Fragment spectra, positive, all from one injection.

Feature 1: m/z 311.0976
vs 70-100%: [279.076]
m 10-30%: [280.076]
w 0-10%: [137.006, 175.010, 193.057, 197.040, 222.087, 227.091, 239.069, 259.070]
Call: [M+H]+ of C15H13F3N2O2; best candidate, uncertain: COC(=O)c1cccnc1Nc1cccc(C(F)(F)F)c1C. A better scan would help confirm this. RT 198 s.
Candidates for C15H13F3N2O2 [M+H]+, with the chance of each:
  COC(=O)c1cccnc1Nc1cccc(C(F)(F)F)c1C: 0.64
  none of these: 0.36
Annotated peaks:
  239.069 = C13H10F3O+ (C2H4N2O lost)
  279.076 = C14H10F3N2O+ (CH4O lost)

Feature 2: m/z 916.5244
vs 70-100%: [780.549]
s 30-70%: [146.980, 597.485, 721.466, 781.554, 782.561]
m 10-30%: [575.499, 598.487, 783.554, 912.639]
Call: Likely formula C45H84NO13P ([M+K]+, ion C45H84KNO13P+). Likely class: Glycerophospholipids. This ion alone may not settle the call. RT 514 s.

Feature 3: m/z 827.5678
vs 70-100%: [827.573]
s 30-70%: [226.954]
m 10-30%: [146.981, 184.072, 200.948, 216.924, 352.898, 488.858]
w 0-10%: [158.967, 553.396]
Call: Best ion formula, uncertain: C43H85KN2O8P+. This ion alone may not settle the call. RT 536 s.

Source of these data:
Source given for the study: animalia
Mass spectrometer: maXis
Preparation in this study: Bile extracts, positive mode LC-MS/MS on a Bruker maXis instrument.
Method: positive mode LC-MS/MS, maXis
Material: bile
Data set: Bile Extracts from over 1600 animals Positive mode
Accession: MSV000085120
